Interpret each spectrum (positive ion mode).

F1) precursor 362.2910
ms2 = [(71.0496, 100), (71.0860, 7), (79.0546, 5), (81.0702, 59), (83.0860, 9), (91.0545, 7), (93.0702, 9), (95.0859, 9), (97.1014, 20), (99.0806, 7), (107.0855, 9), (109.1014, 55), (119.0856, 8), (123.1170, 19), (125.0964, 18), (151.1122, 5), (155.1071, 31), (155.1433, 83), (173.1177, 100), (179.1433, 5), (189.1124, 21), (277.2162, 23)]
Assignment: Tentatively the lipid FA 19:1;O3 (C19H36O5, [M+NH4]+). Elutes at 10.6 min.
Fragment ions: 277.2162 = C18H29O2+ (CH11NO3 lost); 189.1124 = C9H17O4+; 179.1433 = C12H19O+; 173.1177 = C9H17O3+; 155.1433 = C10H19O+; 155.1071 = C9H15O2+; 151.1122 = C10H15O+; 125.0964 = C8H13O+; 123.1170 = C9H15+; 119.0856 = C9H11+; 109.1014 = C8H13+; 107.0855 = C8H11+; 99.0806 = C6H11O+; 97.1014 = C7H13+; 95.0859 = C7H11+; 93.0702 = C7H9+; 91.0545 = C7H7+; 83.0860 = C6H11+; 81.0702 = C6H9+; 79.0546 = C6H7+; 71.0860 = C5H11+; 71.0496 = C4H7O+

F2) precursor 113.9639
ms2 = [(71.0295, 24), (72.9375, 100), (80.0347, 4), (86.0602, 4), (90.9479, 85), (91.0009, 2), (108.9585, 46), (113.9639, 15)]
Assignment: Likely iron adduct ion: FeC2H4NO+. Elutes at 10.5 min.

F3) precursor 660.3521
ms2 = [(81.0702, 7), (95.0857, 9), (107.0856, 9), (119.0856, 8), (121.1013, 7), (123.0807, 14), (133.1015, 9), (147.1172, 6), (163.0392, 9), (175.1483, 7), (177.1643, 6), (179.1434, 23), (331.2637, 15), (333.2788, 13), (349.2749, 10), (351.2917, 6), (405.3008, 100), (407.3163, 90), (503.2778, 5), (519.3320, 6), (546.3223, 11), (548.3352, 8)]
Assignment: Fragments with one fitting formula: 147.1172 C11H15+, 133.1015 C10H13+, 123.0807 C8H11O+, 121.1013 C9H13+, 119.0856 C9H11+, 107.0856 C8H11+, 95.0857 C7H11+, 81.0702 C6H9+. Elutes at 10.9 min.

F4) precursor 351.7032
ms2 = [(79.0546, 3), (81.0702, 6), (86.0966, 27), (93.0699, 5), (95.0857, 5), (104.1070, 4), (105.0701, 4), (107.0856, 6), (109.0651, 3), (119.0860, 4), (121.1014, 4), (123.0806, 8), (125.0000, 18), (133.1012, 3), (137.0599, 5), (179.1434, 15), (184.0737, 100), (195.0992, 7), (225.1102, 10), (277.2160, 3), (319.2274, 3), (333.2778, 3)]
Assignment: Fragments with one fitting formula: 123.0806 C8H11O+, 107.0856 C8H11+, 95.0857 C7H11+, 86.0966 C5H12N+, 81.0702 C6H9+. Elutes at 10.9 min.

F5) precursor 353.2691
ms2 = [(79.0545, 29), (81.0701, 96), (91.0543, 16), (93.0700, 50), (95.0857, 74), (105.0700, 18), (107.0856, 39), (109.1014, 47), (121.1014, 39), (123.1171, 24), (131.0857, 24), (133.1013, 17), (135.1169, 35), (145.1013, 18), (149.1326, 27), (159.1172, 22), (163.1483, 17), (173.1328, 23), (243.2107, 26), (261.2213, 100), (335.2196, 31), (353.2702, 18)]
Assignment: Tentatively the lipid MG 18:3 (C21H36O4, [M+H]+). Elutes at 10.7 min.
Fragment ions: 353.2702 = C21H37O4+ precursor; 261.2213 = C18H29O+ (C3H8O3 lost); 243.2107 = C18H27+; 173.1328 = C13H17+; 163.1483 = C12H19+; 159.1172 = C12H15+; 149.1326 = C11H17+; 145.1013 = C11H13+; 135.1169 = C10H15+; 133.1013 = C10H13+; 131.0857 = C10H11+; 123.1171 = C9H15+; 121.1014 = C9H13+; 109.1014 = C8H13+; 107.0856 = C8H11+; 105.0700 = C8H9+; 95.0857 = C7H11+; 93.0700 = C7H9+; 91.0543 = C7H7+; 81.0701 = C6H9+; 79.0545 = C6H7+

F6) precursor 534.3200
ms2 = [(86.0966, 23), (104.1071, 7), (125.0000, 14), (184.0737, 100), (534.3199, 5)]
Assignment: Probably PC 18:2, C26H48NO8P, as [M+H]+. Elutes at 10.5 min.
Fragment ions: 534.3199 = C26H49NO8P+ precursor; 184.0737 = C5H15NO4P+; 125.0000 = C2H6O4P+; 104.1071 = C5H14NO+; 86.0966 = C5H12N+

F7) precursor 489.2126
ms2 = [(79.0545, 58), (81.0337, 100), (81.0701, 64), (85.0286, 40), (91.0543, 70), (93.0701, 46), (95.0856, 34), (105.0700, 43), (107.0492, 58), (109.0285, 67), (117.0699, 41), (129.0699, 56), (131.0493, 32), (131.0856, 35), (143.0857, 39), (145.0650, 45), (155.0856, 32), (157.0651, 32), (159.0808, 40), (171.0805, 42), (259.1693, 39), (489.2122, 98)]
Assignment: Formula candidates: C26H33O9+ 0.86. Assuming C26H33O9+: fragment formulas: 259.1693 C17H23O2+, 171.0805 C12H11O+, 159.0808 C11H11O+, 157.0651 C11H9O+, 155.0856 C12H11+, 145.0650 C10H9O+, 143.0857 C11H11+, 131.0856 C10H11+, 131.0493 C9H7O+, 129.0699 C10H9+, 117.0699 C9H9+, 109.0285 C6H5O2+, 107.0492 C7H7O+, 105.0700 C8H9+, 95.0856 C7H11+, 93.0701 C7H9+, 91.0543 C7H7+, 85.0286 C4H5O2+, 81.0701 C6H9+, 81.0337 C5H5O+, 79.0545 C6H7+. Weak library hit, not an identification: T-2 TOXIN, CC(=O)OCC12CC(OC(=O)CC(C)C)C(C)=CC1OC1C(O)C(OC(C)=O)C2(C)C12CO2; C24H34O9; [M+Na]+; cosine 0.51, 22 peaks. Elutes at 10.3 min.

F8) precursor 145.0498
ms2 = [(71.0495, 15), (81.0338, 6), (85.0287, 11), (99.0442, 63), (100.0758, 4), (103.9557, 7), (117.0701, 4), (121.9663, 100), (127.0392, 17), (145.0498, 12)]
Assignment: Ion formula C6H9O4+; adduct and structure open. Elutes at 10.9 min.
Fragment ions: 145.0498 = C6H9O4+ precursor; 127.0392 = C6H7O3+ (H2O lost); 99.0442 = C5H7O2+ (CH2O2 lost); 85.0287 = C4H5O2+ (C2H4O2 lost); 81.0338 = C5H5O+ (CH2O2 + H2O lost); 71.0495 = C4H7O+ (C2H2O3 lost)

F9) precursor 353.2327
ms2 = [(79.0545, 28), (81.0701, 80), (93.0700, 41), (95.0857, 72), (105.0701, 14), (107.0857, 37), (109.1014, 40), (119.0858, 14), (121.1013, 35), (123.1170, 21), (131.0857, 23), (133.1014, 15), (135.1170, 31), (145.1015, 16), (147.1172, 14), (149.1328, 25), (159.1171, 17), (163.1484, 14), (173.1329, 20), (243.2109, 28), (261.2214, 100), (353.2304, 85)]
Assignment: Formula candidates: C20H33O5+ 0.89. Assuming C20H33O5+: peaks explained: 261.2214 C18H29O+, 243.2109 C18H27+, 173.1329 C13H17+, 163.1484 C12H19+, 159.1171 C12H15+, 149.1328 C11H17+, 147.1172 C11H15+, 145.1015 C11H13+, 135.1170 C10H15+, 133.1014 C10H13+, 131.0857 C10H11+, 123.1170 C9H15+, 121.1013 C9H13+, 119.0858 C9H11+, 109.1014 C8H13+, 107.0857 C8H11+, 105.0701 C8H9+, 95.0857 C7H11+, 93.0700 C7H9+, 81.0701 C6H9+, 79.0545 C6H7+. Elutes at 11.1 min.

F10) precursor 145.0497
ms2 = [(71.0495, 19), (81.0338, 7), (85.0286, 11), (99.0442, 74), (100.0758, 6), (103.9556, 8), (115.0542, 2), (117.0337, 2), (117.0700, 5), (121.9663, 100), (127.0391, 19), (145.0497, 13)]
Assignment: Ion formula C6H9O4+; adduct and structure open. Elutes at 10.6 min.
Fragment ions: 145.0497 = C6H9O4+ precursor; 127.0391 = C6H7O3+ (H2O lost); 99.0442 = C5H7O2+ (CH2O2 lost); 85.0286 = C4H5O2+ (C2H4O2 lost); 81.0338 = C5H5O+ (CH2O2 + H2O lost); 71.0495 = C4H7O+ (C2H2O3 lost)

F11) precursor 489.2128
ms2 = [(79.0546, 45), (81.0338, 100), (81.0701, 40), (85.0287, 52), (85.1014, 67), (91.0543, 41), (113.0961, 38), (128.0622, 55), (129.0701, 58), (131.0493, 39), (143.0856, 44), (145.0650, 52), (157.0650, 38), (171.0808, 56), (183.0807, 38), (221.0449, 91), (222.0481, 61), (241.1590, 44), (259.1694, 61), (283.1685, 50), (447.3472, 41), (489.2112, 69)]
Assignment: Best ion formula, uncertain: C26H33O9+. Elutes at 10.6 min.
Fragment ions: 489.2112 = C26H33O9+ precursor; 283.1685 = C19H23O2+; 259.1694 = C17H23O2+; 241.1590 = C17H21O+; 221.0449 = C11H9O5+; 183.0807 = C13H11O+; 171.0808 = C12H11O+; 157.0650 = C11H9O+; 145.0650 = C10H9O+; 143.0856 = C11H11+; 131.0493 = C9H7O+; 129.0701 = C10H9+; 128.0622 = C10H8+•; 113.0961 = C7H13O+; 91.0543 = C7H7+; 85.1014 = C6H13+; 85.0287 = C4H5O2+; 81.0701 = C6H9+; 81.0338 = C5H5O+; 79.0546 = C6H7+

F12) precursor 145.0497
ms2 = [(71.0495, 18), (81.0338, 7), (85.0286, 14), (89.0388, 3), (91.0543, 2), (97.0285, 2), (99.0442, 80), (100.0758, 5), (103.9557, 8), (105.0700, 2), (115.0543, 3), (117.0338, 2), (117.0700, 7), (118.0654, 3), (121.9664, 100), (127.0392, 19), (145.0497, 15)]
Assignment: Ion formula C6H9O4+; adduct and structure open. Elutes at 10.5 min.
Fragment ions: 145.0497 = C6H9O4+ precursor; 127.0392 = C6H7O3+ (H2O lost); 99.0442 = C5H7O2+ (CH2O2 lost); 85.0286 = C4H5O2+ (C2H4O2 lost); 81.0338 = C5H5O+ (CH2O2 + H2O lost); 71.0495 = C4H7O+ (C2H2O3 lost)

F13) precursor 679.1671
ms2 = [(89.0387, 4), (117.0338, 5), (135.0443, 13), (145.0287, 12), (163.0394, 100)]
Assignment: [M+H]+ of C34H30O15; a weak lead is O=C(C=Cc1ccc(O)c(O)c1)OC1CC(OC(=O)C=Cc2ccc(O)c(O)c2)(C(=O)O)CC(O)C1OC(=O)C=Cc1ccc(O)c(O)c1 or something close to it. Elutes at 10.4 min.
Ranked candidates for C34H30O15 [M+H]+: 1,3,5-Tricaffeoylquinic acid, O=C(C=Cc1ccc(O)c(O)c1)OC1CC(OC(=O)C=Cc2ccc(O)c(O)c2)(C(=O)O)CC(OC(=O)C=Cc2ccc(O)c(O)c2)C1O, p=25%; 3,4,5-tricaffeoylquinic acid, O=C(C=Cc1ccc(O)c(O)c1)OC1CC(O)(C(=O)O)CC(OC(=O)C=Cc2ccc(O)c(O)c2)C1OC(=O)C=Cc1ccc(O)c(O)c1, p=24%; O=C(C=Cc1ccc(O)c(O)c1)OC1CC(OC(=O)C=Cc2ccc(O)c(O)c2)(C(=O)O)CC(O)C1OC(=O)C=Cc1ccc(O)c(O)c1, p=7%; O=C(C=Cc1ccc(O)c(O)c1)OC1CCC(O)(C(=O)O)C(OC(=O)C=Cc2ccc(O)c(O)c2)C1OC(=O)C=Cc1ccc(O)c(O)c1, p=4%; not listed, p=40%
Fragment ions: 163.0394 = C9H7O3+; 145.0287 = C9H5O2+; 135.0443 = C8H7O2+; 117.0338 = C8H5O+

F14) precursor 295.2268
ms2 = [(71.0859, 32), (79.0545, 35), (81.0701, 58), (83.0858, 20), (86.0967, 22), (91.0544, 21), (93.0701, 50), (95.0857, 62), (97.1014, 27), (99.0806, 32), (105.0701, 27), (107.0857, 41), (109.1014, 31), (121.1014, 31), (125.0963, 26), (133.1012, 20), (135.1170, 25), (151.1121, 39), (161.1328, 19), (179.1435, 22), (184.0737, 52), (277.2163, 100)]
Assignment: Neutral losses: H2O to 277.2163. Fragments with one fitting formula: 161.1328 C12H17+, 151.1121 C10H15O+, 135.1170 C10H15+, 133.1012 C10H13+, 125.0963 C8H13O+, 121.1014 C9H13+, 109.1014 C8H13+, 107.0857 C8H11+, 105.0701 C8H9+, 99.0806 C6H11O+, 97.1014 C7H13+, 95.0857 C7H11+, 93.0701 C7H9+, 91.0544 C7H7+, 86.0967 C5H12N+, 83.0858 C6H11+, 81.0701 C6H9+, 79.0545 C6H7+, 71.0859 C5H11+. Elutes at 11.1 min.

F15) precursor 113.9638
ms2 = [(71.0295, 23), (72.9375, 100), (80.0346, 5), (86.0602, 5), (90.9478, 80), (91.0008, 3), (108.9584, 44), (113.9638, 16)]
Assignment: Likely iron adduct ion: FeC2H4NO+. Elutes at 10.7 min.

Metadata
Sample origin: Solanum lycopersicum
Acquired on: Q Exactive
Study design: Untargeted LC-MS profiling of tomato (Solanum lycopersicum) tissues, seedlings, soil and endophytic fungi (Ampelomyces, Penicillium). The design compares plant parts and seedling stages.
Extract: methanol-water (1:1)
Method: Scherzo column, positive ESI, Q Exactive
Material: Locular Tissue
Study: Tomato Endophyte Positive Mode
Keywords: Tomato, Endophyte
Repository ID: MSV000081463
